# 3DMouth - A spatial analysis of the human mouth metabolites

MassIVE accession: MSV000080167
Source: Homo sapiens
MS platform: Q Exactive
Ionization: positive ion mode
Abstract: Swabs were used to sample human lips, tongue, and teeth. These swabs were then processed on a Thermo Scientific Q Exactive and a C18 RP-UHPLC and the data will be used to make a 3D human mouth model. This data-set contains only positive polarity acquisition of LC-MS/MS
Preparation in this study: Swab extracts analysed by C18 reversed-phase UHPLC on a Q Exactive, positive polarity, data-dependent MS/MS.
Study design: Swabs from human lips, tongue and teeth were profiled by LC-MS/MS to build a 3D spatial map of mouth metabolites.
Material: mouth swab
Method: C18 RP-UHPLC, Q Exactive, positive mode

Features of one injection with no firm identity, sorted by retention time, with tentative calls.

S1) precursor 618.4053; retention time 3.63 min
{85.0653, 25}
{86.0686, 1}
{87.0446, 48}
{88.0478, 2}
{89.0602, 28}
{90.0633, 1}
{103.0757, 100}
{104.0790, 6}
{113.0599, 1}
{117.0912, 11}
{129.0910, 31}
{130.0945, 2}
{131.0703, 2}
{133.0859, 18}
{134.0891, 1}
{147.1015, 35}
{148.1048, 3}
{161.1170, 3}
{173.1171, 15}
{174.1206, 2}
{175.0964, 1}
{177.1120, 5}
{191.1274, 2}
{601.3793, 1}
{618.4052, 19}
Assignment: Tentatively C=CCOCCOCCOCCOCCOCCOCCOCCOCCOCCOCCOCCOCCOC (C28H56O13, [M+NH4]+). Class: Organooxygen compounds.
Peak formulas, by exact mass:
- m/z 618.4052 precursor
- m/z 177.1120 C8H17O4+
- m/z 173.1171 C9H17O3+
- m/z 147.1015 C7H15O3+
- m/z 129.0910 C7H13O2+
- m/z 117.0912 C6H13O2+
- m/z 103.0757 C5H11O2+
- m/z 89.0602 C4H9O2+
- m/z 87.0446 C4H7O2+
- m/z 85.0653 C5H9O+
Ranked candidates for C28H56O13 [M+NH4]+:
- 0.58 C=CCOCCOCCOCCOCCOCCOCCOCCOCCOCCOCCOCCOCCOC
- 0.05 COCCOCCOCCOCCOCCOCCOCCOCCOCCOCCOCCOC1CCCCO1
- 0.03 C=COCCCOCCOCCOCCOCCOCCOCCOCCOCCOCCOCCOCCOC
- 0.34 not listed

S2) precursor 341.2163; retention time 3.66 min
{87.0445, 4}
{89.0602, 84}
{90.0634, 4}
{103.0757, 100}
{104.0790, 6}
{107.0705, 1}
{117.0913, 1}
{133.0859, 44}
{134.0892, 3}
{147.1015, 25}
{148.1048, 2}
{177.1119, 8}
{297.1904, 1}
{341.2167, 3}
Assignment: Tentatively COCCOCCOCCOCCOCCOCCOCCO or a related isomer (C15H32O8, [M+H]+).
Peak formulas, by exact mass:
- m/z 341.2167 precursor
- m/z 177.1119 C8H17O4+
- m/z 147.1015 C7H15O3+
- m/z 103.0757 C5H11O2+
- m/z 89.0602 C4H9O2+
Ranked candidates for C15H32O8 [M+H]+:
- 0.50 COCCOCCOCCOCCOCCOCCOCCO
- 0.50 not listed

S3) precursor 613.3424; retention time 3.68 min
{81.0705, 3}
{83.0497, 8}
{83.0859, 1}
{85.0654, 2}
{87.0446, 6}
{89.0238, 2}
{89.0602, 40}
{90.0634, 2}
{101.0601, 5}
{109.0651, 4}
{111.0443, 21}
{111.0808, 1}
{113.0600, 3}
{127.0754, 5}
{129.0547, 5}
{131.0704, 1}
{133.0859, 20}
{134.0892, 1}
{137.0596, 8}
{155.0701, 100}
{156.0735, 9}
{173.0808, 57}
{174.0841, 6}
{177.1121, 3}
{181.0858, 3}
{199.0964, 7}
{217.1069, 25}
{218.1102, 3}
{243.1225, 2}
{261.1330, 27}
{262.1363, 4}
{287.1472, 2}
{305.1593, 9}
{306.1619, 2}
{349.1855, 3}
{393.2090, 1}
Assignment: Ion formula probably C28H53O14+.
Peak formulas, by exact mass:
- m/z 305.1593 C14H25O7+
- m/z 261.1330 C12H21O6+
- m/z 217.1069 C10H17O5+
- m/z 199.0964 C10H15O4+
- m/z 173.0808 C8H13O4+
- m/z 137.0596 C8H9O2+
- m/z 129.0547 C6H9O3+
- m/z 127.0754 C7H11O2+
- m/z 111.0443 C6H7O2+
- m/z 109.0651 C7H9O+
- m/z 101.0601 C5H9O2+
- m/z 89.0602 C4H9O2+
- m/z 87.0446 C4H7O2+
- m/z 83.0497 C5H7O+

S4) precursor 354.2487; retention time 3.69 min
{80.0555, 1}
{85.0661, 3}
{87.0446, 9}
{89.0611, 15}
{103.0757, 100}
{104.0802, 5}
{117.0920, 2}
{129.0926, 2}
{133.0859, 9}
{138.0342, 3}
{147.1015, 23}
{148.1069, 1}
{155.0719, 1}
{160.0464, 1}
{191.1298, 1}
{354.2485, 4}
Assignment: Likely formula C16H32O7 ([M+NH4]+, ion C16H36NO7+).
Peak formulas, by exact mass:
- m/z 354.2485 precursor
- m/z 147.1015 C7H15O3+
- m/z 103.0757 C5H11O2+
- m/z 89.0611 C4H9O2+
- m/z 87.0446 C4H7O2+

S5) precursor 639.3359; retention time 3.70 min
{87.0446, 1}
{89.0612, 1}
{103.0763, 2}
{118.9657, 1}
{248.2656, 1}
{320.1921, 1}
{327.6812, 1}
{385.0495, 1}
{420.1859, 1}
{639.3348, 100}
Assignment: Tentatively C=CCOCCOCCOCCOCCOCCOCCOCCOCCOCCOCCOCCOCCOC (C28H56O13, [M+K]+). Class: Organooxygen compounds. Another ion of the same compound would help confirm this.
Peak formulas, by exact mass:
- m/z 639.3348 precursor
- m/z 103.0763 C5H11O2+
- m/z 89.0612 C4H9O2+
- m/z 87.0446 C4H7O2+

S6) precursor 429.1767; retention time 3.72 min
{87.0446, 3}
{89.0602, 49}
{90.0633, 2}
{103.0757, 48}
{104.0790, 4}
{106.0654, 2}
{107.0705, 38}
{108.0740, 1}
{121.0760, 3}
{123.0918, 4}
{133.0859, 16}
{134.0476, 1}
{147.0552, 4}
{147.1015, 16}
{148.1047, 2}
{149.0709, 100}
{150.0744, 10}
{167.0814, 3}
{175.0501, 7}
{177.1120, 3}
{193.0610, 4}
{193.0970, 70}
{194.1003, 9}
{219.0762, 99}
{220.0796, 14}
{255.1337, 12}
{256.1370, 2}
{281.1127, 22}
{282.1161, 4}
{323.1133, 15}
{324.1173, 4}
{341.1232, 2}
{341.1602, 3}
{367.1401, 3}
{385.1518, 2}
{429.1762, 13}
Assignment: Ion formula probably C21H25N4O6+.
Peak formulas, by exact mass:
- m/z 429.1762 precursor
- m/z 323.1133 C17H15N4O3+
- m/z 281.1127 C13H17N2O5+
- m/z 255.1337 C12H19N2O4+
- m/z 219.0762 C11H11N2O3+
- m/z 193.0970 C10H13N2O2+
- m/z 175.0501 C9H7N2O2+
- m/z 149.0709 C8H9N2O+
- m/z 147.1015 C7H15O3+
- m/z 123.0918 C7H11N2+
- m/z 107.0705 C4H11O3+
- m/z 103.0757 C5H11O2+
Ranked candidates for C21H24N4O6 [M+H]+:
- 0.14 Cc1ccc(NC(=O)Nc2ccc(C)c(NC(=O)OCCOCCO)c2)cc1N=C=O (in silico)
- 0.86 not listed

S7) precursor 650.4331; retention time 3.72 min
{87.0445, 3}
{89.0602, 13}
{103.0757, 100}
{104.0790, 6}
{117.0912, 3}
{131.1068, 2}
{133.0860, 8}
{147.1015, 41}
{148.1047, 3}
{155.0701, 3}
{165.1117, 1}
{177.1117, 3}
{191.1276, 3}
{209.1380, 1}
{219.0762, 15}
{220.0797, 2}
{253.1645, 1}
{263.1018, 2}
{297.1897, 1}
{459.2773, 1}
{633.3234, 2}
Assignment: Likely formula C29H60O14 ([M+NH4]+, ion C29H64NO14+).
Peak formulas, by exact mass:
- m/z 147.1015 C7H15O3+
- m/z 103.0757 C5H11O2+
- m/z 89.0602 C4H9O2+
Ranked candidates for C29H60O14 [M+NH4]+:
- 0.23 CCOCCOCCOCCOCCOCCOCCOCCOCCOCCOCCOCCOCCOCCOC
- 0.77 not listed

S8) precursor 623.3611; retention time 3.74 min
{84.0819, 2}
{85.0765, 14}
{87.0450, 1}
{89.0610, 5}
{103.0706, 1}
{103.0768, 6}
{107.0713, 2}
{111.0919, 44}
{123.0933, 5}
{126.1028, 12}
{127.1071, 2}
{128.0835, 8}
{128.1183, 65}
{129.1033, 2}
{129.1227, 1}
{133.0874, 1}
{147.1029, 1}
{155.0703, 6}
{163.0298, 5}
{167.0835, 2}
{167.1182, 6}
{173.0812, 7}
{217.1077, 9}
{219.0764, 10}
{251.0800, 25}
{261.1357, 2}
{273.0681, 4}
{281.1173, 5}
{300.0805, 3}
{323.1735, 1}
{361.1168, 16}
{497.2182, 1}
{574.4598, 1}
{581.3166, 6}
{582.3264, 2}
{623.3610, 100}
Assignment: Ion formula C28H56NaO13+; adduct and structure open. Another ion of the same compound would help confirm this.

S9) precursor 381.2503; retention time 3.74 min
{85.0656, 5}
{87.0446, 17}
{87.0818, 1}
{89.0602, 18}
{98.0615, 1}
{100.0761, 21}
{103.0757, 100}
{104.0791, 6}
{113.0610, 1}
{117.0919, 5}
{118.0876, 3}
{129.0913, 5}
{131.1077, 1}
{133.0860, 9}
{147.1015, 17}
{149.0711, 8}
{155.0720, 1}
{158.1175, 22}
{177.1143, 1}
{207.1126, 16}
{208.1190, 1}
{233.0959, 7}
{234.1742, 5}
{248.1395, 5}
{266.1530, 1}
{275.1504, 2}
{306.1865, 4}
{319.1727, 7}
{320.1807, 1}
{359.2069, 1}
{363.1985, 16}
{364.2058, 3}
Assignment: Likely formula C18H36O8 ([M+H]+, ion C18H37O8+). Another ion of the same compound would help confirm this.
Peak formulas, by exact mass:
- m/z 147.1015 C7H15O3+
- m/z 129.0913 C7H13O2+
- m/z 117.0919 C6H13O2+
- m/z 103.0757 C5H11O2+
- m/z 89.0602 C4H9O2+
- m/z 87.0446 C4H7O2+
- m/z 85.0656 C5H9O+

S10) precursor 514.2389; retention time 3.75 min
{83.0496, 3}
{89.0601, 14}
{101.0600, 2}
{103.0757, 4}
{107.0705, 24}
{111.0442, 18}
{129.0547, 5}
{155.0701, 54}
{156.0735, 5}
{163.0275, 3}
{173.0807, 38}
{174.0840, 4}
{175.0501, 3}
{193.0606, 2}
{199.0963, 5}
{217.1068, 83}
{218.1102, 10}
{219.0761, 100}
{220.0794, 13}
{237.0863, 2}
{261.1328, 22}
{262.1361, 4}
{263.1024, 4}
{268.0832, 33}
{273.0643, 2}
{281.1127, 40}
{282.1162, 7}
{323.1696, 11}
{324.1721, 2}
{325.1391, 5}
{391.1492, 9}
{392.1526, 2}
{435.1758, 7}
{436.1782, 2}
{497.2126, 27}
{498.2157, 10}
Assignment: Ion formula probably C23H36N3O10+.
Peak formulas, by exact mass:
- m/z 497.2126 C23H33N2O10+ (loss of NH3)
- m/z 435.1758 C21H27N2O8+ (loss of C2H9NO2)
- m/z 325.1391 C15H21N2O6+
- m/z 323.1696 C14H27O8+
- m/z 281.1127 C13H17N2O5+
- m/z 268.0832 C12H14NO6+
- m/z 263.1024 C13H15N2O4+
- m/z 261.1328 C12H21O6+
- m/z 219.0761 C11H11N2O3+
- m/z 217.1068 C10H17O5+
- m/z 199.0963 C10H15O4+
- m/z 173.0807 C8H13O4+
- m/z 129.0547 C6H9O3+
- m/z 111.0442 C6H7O2+
- m/z 107.0705 C4H11O3+
- m/z 89.0601 C4H9O2+

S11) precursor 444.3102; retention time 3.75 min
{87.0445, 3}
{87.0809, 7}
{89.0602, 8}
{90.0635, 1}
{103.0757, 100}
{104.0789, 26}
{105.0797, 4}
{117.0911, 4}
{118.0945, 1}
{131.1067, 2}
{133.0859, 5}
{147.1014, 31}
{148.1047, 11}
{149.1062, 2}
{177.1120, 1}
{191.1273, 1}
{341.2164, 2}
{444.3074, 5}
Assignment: Ion formula probably C20H44NO9+. What was isolated is the M+2 isotope of that ion.

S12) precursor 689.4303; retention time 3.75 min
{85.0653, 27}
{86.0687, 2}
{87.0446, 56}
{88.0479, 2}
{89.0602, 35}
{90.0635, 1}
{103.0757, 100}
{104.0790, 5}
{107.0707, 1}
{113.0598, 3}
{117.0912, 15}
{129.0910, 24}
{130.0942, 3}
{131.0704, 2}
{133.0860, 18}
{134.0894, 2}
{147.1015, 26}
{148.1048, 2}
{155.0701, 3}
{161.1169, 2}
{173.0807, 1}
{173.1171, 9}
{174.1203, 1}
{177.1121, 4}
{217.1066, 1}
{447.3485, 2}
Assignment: Ion formula probably C32H65O15+.
Peak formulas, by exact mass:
- m/z 173.1171 C9H17O3+
- m/z 147.1015 C7H15O3+
- m/z 129.0910 C7H13O2+
- m/z 117.0912 C6H13O2+
- m/z 103.0757 C5H11O2+
- m/z 89.0602 C4H9O2+
- m/z 87.0446 C4H7O2+
- m/z 85.0653 C5H9O+

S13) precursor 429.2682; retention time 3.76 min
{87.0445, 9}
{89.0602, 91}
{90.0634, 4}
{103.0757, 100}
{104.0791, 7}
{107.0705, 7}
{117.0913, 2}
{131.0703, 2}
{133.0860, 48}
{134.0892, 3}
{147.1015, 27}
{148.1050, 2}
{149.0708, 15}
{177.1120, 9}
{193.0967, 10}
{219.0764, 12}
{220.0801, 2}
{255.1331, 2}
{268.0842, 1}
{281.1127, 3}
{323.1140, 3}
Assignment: Likely nonaethylene glycol monomethyl ether, COCCOCCOCCOCCOCCOCCOCCOCCOCCO (C19H40O10, [M+H]+).
Peak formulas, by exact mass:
- m/z 177.1120 C8H17O4+
- m/z 147.1015 C7H15O3+ from *CCOCCOCCOC
- m/z 107.0705 C4H11O3+ from *OCCOCCO
- m/z 103.0757 C5H11O2+ from *CCOCCOC
- m/z 89.0602 C4H9O2+
- m/z 87.0445 C4H7O2+
Ranked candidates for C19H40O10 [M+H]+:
- 0.76 nonaethylene glycol monomethyl ether, COCCOCCOCCOCCOCCOCCOCCOCCOCCO
- 0.24 not listed

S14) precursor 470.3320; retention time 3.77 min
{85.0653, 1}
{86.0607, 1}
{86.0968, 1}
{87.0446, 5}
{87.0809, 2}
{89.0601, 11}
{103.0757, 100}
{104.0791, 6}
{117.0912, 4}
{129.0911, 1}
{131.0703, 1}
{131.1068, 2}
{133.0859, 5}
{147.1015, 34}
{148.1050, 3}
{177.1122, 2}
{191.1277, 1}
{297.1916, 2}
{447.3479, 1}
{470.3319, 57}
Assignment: Ion formula probably C22H48NO9+. Another ion of the same compound would help confirm this.
Peak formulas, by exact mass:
- m/z 470.3319 precursor
- m/z 147.1015 C7H15O3+
- m/z 117.0912 C6H13O2+
- m/z 103.0757 C5H11O2+
- m/z 89.0601 C4H9O2+
- m/z 87.0446 C4H7O2+

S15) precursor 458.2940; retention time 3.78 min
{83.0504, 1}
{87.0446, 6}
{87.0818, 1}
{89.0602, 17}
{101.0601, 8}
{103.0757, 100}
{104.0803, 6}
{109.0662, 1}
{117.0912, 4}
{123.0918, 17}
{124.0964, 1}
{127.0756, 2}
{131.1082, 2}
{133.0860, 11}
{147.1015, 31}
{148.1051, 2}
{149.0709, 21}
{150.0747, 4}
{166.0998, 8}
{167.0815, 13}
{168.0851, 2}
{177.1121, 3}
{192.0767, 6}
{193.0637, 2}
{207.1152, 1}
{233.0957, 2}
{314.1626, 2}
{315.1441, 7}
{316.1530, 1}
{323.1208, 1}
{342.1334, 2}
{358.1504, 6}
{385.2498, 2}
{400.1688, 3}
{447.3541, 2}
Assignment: Fragments with one fitting formula: 123.0918 C7H11N2+, 89.0602 C4H9O2+, 87.0446 C4H7O2+. Commonly read as 89.0602 (polyethylene glycol unit), though other structures fit. No formula scored well. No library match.

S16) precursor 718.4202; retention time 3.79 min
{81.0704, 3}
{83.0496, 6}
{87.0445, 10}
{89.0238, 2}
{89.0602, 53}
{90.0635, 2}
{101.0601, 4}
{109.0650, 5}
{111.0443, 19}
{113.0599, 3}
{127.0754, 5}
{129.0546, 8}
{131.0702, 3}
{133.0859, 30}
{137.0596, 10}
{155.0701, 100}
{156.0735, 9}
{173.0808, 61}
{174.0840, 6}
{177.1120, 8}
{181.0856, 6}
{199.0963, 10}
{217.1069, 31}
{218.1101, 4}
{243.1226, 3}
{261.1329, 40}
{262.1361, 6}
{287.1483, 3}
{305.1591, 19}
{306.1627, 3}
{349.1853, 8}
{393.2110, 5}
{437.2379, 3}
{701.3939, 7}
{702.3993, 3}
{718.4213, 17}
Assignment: Likely formula C32H60O16 ([M+NH4]+, ion C32H64NO16+).
Peak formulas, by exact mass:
- m/z 718.4213 precursor
- m/z 701.3939 C32H61O16+ (loss of NH3)
- m/z 393.2110 C18H33O9+
- m/z 349.1853 C16H29O8+
- m/z 305.1591 C14H25O7+
- m/z 261.1329 C12H21O6+
- m/z 217.1069 C10H17O5+
- m/z 199.0963 C10H15O4+
- m/z 181.0856 C10H13O3+
- m/z 177.1120 C8H17O4+
- m/z 173.0808 C8H13O4+
- m/z 137.0596 C8H9O2+
- m/z 129.0546 C6H9O3+
- m/z 127.0754 C7H11O2+
- m/z 111.0443 C6H7O2+
- m/z 109.0650 C7H9O+
- m/z 101.0601 C5H9O2+
- m/z 89.0602 C4H9O2+
- m/z 87.0445 C4H7O2+
- m/z 83.0496 C5H7O+
